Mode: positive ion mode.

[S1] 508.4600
vs (over 70%) at m/z 89.0597.
s (30 to 70%) at m/z 71.0858 [C5H11+] / 133.0858.
m (10 to 30%) at m/z 57.0704 [C4H9+] / 85.1013 [C6H13+] / 87.0442 [C4H7O2+] / 131.0703 [C6H11O3+] / 177.1120 / 209.1170 / 239.1491 [C10H23O6+] / 491.4329 [C28H59O6+].
w (up to 10%) at m/z 67.0545 [C5H7+] / 69.0702 [C5H9+] / 73.0650 [C4H9O+] / 81.0699 [C6H9+] / 83.0855 [C6H11+] / 93.0698 [C7H9+] / 95.0854 [C7H11+] / 97.1012 [C7H13+] / 99.0440 [C5H7O2+] / 107.0701 [C4H11O3+] / 107.0854 [C8H11+] / 109.1011 [C8H13+] / 149.0960 [C10H13O+] / 151.0965 [C6H15O4+] / 447.3451 / 490.4431 / 508.4531 [precursor].
Best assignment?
Likely formula C28H58O6 ([M+NH4]+, ion C28H62NO6+). Class: Organooxygen compounds. Eluted at 376 s.
Chance of each structure for C28H58O6 [M+NH4]+: 2-[2-[2-[2-(2-octadecoxyethoxy)ethoxy]ethoxy]ethoxy]ethanol, CCCCCCCCCCCCCCCCCCOCCOCCOCCOCCOCCO (0.49); not listed (0.51)

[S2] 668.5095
vs (over 70%) at m/z 99.0441 [C5H7O2+] / 149.0961 [C10H13O+] / 282.2787 [C18H36NO+] / 359.2221 [C22H31O4+] / 377.2321.
s (30 to 70%) at m/z 59.0496 [C3H7O+] / 81.0701 [C6H9+] / 93.0700 [C7H9+] / 95.0856 [C7H11+] / 107.0854 [C8H11+] / 109.0649 [C7H9O+] / 109.1012 [C8H13+] / 111.0804 [C7H11O+] / 119.0857 [C9H11+] / 121.1010 / 125.0961 / 133.1010 / 141.0909 [C8H13O2+] / 151.1119 [C10H15O+] / 153.0911 [C9H13O2+] / 165.0912 [C10H13O2+] / 167.1066 [C10H15O2+] / 183.1016 [C10H15O3+] / 223.1331 [C13H19O3+] / 295.1530 [C16H23O5+].
m (10 to 30%) at m/z 125.0597 [C7H9O2+] / 139.0750 [C8H11O2+] / 163.1111 [C11H15O+].
Annotation?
Ion formula probably C38H70NO8+. Eluted at 376 s.

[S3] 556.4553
vs (over 70%) at m/z 87.0441 [C4H7O2+].
s (30 to 70%) at m/z 81.0700 [C6H9+] / 209.1171 [C12H17O3+].
m (10 to 30%) at m/z 59.0496 [C3H7O+] / 95.0856 [C7H11+] / 101.0598 [C5H9O2+] / 149.0960 [C10H13O+] / 167.1066 [C10H15O2+] / 191.1064 [C12H15O2+].
w (up to 10%) at m/z 57.0704 [C4H9+] / 69.0702 [C5H9+] / 71.0857 [C5H11+] / 83.0492 [C5H7O+] / 83.0856 [C6H11+] / 85.1013 [C6H13+] / 89.0597 / 93.0700 [C7H9+] / 95.0491 [C6H7O+] / 99.0443 [C5H7O2+] / 107.0855 [C8H11+] / 109.0649 [C7H9O+] / 109.1012 [C8H13+] / 121.1012 / 129.0545 [C6H9O3+] / 163.1117 [C11H15O+] / 227.1280 [C12H19O4+] / 447.3494 / 521.4178 [C32H57O5+].
Identity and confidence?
Likely formula C32H58O6 ([M+NH4]+, ion C32H62NO6+). Eluted at 377 s.

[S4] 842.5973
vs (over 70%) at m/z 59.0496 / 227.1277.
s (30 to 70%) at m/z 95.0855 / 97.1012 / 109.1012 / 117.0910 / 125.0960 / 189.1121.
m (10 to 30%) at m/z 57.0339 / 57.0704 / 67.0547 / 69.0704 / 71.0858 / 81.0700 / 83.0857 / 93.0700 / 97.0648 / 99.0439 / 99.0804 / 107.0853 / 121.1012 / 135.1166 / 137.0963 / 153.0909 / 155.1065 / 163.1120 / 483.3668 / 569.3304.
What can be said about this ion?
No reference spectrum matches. No confident formula. Fragments with one fitting formula: 163.1120 C11H15O+, 135.1166 C10H15+, 109.1012 C8H13+, 107.0853 C8H11+, 97.1012 C7H13+, 95.0855 C7H11+, 93.0700 C7H9+, 83.0857 C6H11+, 81.0700 C6H9+, 71.0858 C5H11+, 69.0704 C5H9+, 67.0547 C5H7+, 59.0496 C3H7O+, 57.0704 C4H9+, 57.0339 C3H5O+. Eluted at 377 s.

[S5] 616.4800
vs (over 70%) at m/z 81.0700 [C6H9+] / 87.0442 [C4H7O2+] / 95.0855 [C7H11+] / 97.1012 [C7H13+] / 125.0960 / 227.1276 [C12H19O4+] / 411.3576.
s (30 to 70%) at m/z 57.0704 [C4H9+] / 67.0546 [C5H7+] / 69.0702 [C5H9+] / 71.0859 [C5H11+] / 83.0857 [C6H11+] / 85.1013 [C6H13+] / 107.0853 [C8H11+] / 109.1014 [C8H13+] / 189.1122 [C9H17O4+] / 213.1121 [C11H17O4+] / 343.2111 [C18H31O6+] / 371.2418 [C20H35O6+] / 412.3645.
m (10 to 30%) at m/z 99.0804 [C6H11O+] / 111.0805 [C7H11O+] / 113.0959 [C7H13O+] / 123.1167 [C9H15+] / 175.0963 [C8H15O4+] / 333.1664 / 425.3613 [C26H49O4+] / 581.4407 [C34H61O7+].
Best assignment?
Ion formula probably C34H66NO8+. Eluted at 378 s.

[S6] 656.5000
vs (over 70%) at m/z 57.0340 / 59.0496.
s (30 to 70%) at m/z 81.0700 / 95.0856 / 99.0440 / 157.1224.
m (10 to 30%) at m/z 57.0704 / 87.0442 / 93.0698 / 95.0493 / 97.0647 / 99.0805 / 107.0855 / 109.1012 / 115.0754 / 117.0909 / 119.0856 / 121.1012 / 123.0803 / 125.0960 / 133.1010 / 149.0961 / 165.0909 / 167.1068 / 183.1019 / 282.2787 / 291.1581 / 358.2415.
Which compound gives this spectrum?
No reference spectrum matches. Ranked ion formulas (unconfirmed): C37H71NO6P+ 0.46. Fragments with one fitting formula: 119.0856 C9H11+, 109.1012 C8H13+, 107.0855 C8H11+, 95.0856 C7H11+, 95.0493 C6H7O+, 93.0698 C7H9+, 87.0442 C4H7O2+, 81.0700 C6H9+, 59.0496 C3H7O+, 57.0704 C4H9+, 57.0340 C3H5O+. Eluted at 378 s.

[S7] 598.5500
vs (over 70%) at m/z 266.2839 [C18H36N+] / 538.5193.
s (30 to 70%) at m/z 60.0449 [C2H6NO+] / 81.0701 [C6H9+] / 83.0857 [C6H11+] / 95.0856 [C7H11+] / 109.1012 [C8H13+] / 284.2943 [C18H38NO+] / 580.5286.
m (10 to 30%) at m/z 55.0547 [C4H7+] / 57.0704 [C4H9+] / 67.0546 [C5H7+] / 69.0702 [C5H9+] / 70.0653 [C4H8N+] / 71.0859 [C5H11+] / 73.0287 [C3H5O2+] / 85.1012 [C6H13+] / 89.0597 / 97.1013 [C7H13+] / 107.0854 [C8H11+] / 123.1168 [C9H15+] / 133.0859 / 133.1011 / 151.1120 [C10H15O+] / 254.2842 [C17H36N+] / 272.2584 [C16H34NO2+] / 520.5078 / 539.5247.
Which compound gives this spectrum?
Ion formula probably C38H73NNaO2+. Another ion of the same compound would help confirm this. Eluted at 379 s.

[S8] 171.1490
vs (over 70%) at m/z 89.0710 [C3H9N2O+] / 171.1492 [precursor].
s (30 to 70%) at m/z 72.0447 [C3H6NO+].
m (10 to 30%) at m/z 55.0547 [C4H7+] / 83.0856 [C6H11+].
w (up to 10%) at m/z 67.0548 / 73.0481 / 79.0167 / 79.0546 / 90.0367 / 97.0651 / 97.1012 [C7H13+] / 107.0852.
Annotation?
Likely formula C9H18N2O ([M+H]+, ion C9H19N2O+). Eluted at 379 s.
Chance of each structure for C9H18N2O [M+H]+: 3-Cyclohexyl-1,1-dimethylurea, CN(C)C(=O)NC1CCCCC1 (0.28); not listed (0.72)

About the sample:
Organism or sample type: Homo sapiens
Instrument: Q Exactive
Clinical group: healthy
Extract: ethanol-water (9:1)
Material: anal region
Method: C18 positive ESI, Q Exactive
Data set: Amerindians UrbanizationGradient
Tags: feces, urine, skin, urban
